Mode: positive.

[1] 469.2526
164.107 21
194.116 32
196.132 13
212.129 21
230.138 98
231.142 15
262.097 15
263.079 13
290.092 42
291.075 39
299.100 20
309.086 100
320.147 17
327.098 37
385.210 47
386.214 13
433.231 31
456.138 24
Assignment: Neutral losses: 2 H2O to 433.231. Eluted at 4.2 min.

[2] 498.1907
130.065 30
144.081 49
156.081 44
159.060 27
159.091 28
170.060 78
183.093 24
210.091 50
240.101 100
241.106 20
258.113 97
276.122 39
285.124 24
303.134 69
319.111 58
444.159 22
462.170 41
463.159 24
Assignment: Neutral losses: 2 H2O to 462.170, 3 H2O to 444.159. By mass alone: 156.081 C11H10N+, 144.081 C10H10N+, 130.065 C9H8N+. Often a marker: 130.065 (indole methylene); isomers are possible. Ranked ion formulas (unconfirmed): C22H32N3O8S+ (92% of fragment height). Eluted at 3.3 min.

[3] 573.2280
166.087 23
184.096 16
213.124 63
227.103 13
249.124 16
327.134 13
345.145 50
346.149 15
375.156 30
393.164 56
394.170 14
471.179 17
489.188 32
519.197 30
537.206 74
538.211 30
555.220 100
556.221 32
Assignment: Neutral losses: H2O to 555.220, 2 H2O to 537.206, 3 H2O to 519.197, C6H12O6 to 393.164. Eluted at 3.3 min.

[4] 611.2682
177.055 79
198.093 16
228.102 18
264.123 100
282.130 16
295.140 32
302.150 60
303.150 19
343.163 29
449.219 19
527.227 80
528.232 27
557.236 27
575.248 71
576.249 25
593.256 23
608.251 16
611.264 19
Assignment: Neutral losses: 2 H2O to 575.248, 3 H2O to 557.236, C6H10O5 to 449.219. Eluted at 4.2 min.

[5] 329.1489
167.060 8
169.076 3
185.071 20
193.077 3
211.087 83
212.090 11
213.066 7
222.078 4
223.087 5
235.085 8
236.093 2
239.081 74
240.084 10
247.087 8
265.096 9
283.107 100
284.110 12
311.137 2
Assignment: C18H21N2O4+; most likely C18H20N2O4 as [M+H]+. No structure assigned. Eluted at 3.9 min.

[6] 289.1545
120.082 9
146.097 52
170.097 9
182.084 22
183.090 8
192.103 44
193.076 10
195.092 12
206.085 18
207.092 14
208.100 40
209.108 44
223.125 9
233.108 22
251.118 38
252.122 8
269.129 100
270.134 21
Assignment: Likely calcium adduct ion: CaC10H25N4O3+. (p = 0.55). Eluted at 3.1 min.

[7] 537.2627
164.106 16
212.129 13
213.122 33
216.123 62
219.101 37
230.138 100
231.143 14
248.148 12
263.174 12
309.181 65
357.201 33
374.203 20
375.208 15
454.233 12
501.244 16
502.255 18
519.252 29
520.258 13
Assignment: Neutral losses: H2O to 519.252, 2 H2O to 501.244, C6H12O6 to 357.201. Eluted at 3.8 min.

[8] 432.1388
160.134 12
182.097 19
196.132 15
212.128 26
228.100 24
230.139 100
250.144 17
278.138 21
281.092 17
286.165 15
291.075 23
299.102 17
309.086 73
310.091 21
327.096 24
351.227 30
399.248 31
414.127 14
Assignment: By mass alone: 160.134 C8H18NO2+. Eluted at 4.1 min.

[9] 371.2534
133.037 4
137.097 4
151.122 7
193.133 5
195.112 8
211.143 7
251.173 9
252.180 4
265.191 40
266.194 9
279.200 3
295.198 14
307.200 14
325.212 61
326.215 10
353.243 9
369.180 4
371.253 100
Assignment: Neutral losses: H2O to 353.243, C2H6O to 325.212. Ranked ion formulas (unconfirmed): C17H34F3N2O3+ (74% of fragment height). Eluted at 4.0 min.

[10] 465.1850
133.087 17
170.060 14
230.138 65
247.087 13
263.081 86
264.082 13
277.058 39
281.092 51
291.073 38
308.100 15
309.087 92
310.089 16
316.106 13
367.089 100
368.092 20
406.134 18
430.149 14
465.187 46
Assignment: Neutral losses: H2O + NH3 to 430.149. Eluted at 4.3 min.

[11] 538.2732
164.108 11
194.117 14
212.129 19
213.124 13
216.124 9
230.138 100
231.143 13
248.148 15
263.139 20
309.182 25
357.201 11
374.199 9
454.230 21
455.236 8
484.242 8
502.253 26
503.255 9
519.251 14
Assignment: Neutral losses: 2 H2O to 502.253. By mass alone: 164.108 C10H14NO+. Eluted at 3.7 min.

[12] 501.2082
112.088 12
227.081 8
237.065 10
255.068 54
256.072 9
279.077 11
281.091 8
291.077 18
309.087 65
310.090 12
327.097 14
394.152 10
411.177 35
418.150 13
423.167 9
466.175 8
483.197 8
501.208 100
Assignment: Neutral losses: H2O to 483.197. Ranked ion formulas (unconfirmed): C22H33N2O11+ (92% of fragment height). If C22H33N2O11+: fragments: 483.197 C22H31N2O10+, 466.175 C22H28NO10+, 423.167 C21H27O9+, 411.177 C19H27N2O8+, 394.152 C19H24NO8+, 227.081 C13H11N2O2+. Eluted at 3.9 min.

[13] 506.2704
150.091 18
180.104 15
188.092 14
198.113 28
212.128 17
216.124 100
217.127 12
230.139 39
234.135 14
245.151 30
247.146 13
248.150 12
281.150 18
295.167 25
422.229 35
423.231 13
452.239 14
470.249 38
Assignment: Neutral losses: 2 H2O to 470.249, 3 H2O to 452.239. Ranked ion formulas (unconfirmed): C26H40N3O5S+ (92% of fragment height). Eluted at 3.2 min.

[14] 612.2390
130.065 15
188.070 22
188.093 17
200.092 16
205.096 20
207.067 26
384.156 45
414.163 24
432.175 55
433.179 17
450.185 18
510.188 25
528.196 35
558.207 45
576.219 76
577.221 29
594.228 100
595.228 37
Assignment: Neutral losses: H2O to 594.228, 2 H2O to 576.219, 3 H2O to 558.207, C6H12O6 to 432.175. Ranked ion formulas (unconfirmed): C31H35FN3O9+ (94% of fragment height). The first would be C31H34FN3O9 as [M+H]+. If C31H35FN3O9+: assigned ions: 594.228 C31H33FN3O8+, 576.219 C31H31FN3O7+, 558.207 C31H29FN3O6+, 528.196 C30H27FN3O5+, 200.092 C9H14NO4+, 188.093 C8H14NO4+, 130.065 C9H8N+. Eluted at 3.5 min.

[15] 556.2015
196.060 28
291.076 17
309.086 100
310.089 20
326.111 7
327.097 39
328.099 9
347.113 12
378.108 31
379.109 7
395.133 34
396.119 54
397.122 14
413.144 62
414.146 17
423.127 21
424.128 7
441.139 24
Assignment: Unassigned. Eluted at 4.3 min.

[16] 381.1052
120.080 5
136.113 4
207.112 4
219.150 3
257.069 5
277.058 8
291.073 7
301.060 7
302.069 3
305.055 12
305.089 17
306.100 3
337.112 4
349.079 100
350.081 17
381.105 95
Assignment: Neutral losses: CH4O to 349.079. Ranked ion formulas (unconfirmed): C16H21N4O3S2+ (82% of fragment height). Eluted at 4.0 min.

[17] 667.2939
140.069 13
311.137 15
337.118 70 C19H17N2O4+
338.124 43
339.132 42
369.143 18 C15H21N4O7+
371.161 18 C20H23N2O5+
452.217 50 C22H32N2O8+•
453.220 14
474.165 14 C23H26N2O9+•
478.195 49 C23H30N2O9+•
479.201 16
510.221 33 C24H34N2O10+•
615.241 23
622.026 100
623.032 17
635.266 43
636.271 13
Assignment: C34H43N4O10+; most likely C34H42N4O10 as [M+H]+. No structure assigned. Likely class: Tetrapyrroles and derivatives. (p = 0.92). Eluted at 4.1 min.
Structure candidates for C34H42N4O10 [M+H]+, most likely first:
  COC(=O)C1C(=O)c2c([nH]c(CC3NC(=O)C(C)=C3CCO)c2C)C1c1[nH]c(CC2NC(=O)C(C(O)CO)=C2C)c(C)c1CCC(=O)O (in silico) 0.16
  not listed 0.84

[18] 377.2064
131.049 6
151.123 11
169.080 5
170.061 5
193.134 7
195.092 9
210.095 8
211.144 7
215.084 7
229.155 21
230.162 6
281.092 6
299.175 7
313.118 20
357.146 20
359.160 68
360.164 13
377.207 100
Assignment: By mass alone: 151.123 C9H15N2+. Eluted at 3.7 min.

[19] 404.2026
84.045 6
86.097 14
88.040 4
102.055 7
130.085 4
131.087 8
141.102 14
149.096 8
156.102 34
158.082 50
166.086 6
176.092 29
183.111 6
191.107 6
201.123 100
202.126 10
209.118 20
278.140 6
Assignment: Neutral losses: C8H13NO5 to 201.123. By mass alone: 131.087 C10H11+, 102.055 C4H8NO2+, 86.097 C5H12N+, 84.045 C4H6NO+. Eluted at 3.4 min.

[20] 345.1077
195.055 18 C12H7N2O+
213.067 18 C12H9N2O2+
225.066 9 C13H9N2O2+
227.081 12 C10H13NO5+•
235.087 12 C15H11N2O+
237.064 10 C11H11NO5+•
251.080 26 C12H13NO5+•
255.077 18 C14H11N2O3+ loss of C3H6O3
263.078 20
265.060 9 C15H9N2O3+ loss of C2H8O3
281.091 49 C13H15NO6+•
291.077 19 C17H11N2O3+ loss of 3 H2O
299.103 93 C16H15N2O4+ loss of CH2O2
300.105 16
309.086 65
310.093 12
327.097 100
328.102 14
Assignment: C17H17N2O6+; most likely C17H16N2O6 as [M+H]+. No structure assigned. Likely class: Harmala alkaloids. (p = 0.99). Eluted at 3.7 min.

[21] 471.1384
247.085 35 C13H13NO4+•
248.090 12
263.080 37 C13H13NO5+•
264.085 11
265.099 10 C16H13N2O2+
279.077 3
281.091 29 C13H15NO6+•
282.094 5
291.076 49 C14H13NO6+•
292.081 18
293.094 4 C17H13N2O3+
299.103 4
309.086 100 C14H15NO7+•
310.089 23
311.091 5
327.096 7
393.106 6
453.125 4
Assignment: C23H23N2O9+; most likely C23H22N2O9 as [M+H]+. No structure assigned. (p = 0.73). Eluted at 4.2 min.

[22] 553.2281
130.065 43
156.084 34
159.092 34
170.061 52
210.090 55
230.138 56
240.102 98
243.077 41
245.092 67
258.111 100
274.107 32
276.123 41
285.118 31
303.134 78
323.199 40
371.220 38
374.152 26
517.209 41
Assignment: Ion formula probably C25H38NaO12+. This scan alone may not settle the call. Eluted at 3.9 min.

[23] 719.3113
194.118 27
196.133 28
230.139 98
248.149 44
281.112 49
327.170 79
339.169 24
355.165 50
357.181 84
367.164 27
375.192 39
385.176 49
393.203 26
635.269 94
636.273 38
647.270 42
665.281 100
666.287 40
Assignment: Neutral losses: 3 H2O to 665.281. Ranked ion formulas (unconfirmed): C28H51N2O19+ (95% of fragment height). Eluted at 3.7 min.

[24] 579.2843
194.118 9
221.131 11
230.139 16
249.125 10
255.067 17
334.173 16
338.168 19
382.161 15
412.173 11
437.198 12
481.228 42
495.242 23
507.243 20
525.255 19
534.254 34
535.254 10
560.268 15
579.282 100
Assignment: Neutral losses: 3 H2O to 525.255. Eluted at 3.4 min.

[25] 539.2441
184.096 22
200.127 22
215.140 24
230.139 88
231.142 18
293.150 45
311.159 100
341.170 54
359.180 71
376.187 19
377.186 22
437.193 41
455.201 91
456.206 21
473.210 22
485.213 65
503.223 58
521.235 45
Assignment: Neutral losses: H2O to 521.235, 2 H2O to 503.223, 3 H2O to 485.213, C6H12O6 to 359.180. Eluted at 3.3 min.

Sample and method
Source given for the study: food metagenome
MS platform: maXis
This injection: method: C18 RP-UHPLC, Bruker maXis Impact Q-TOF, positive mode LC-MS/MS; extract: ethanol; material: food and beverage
Study: Global Foodomics dataset 3500
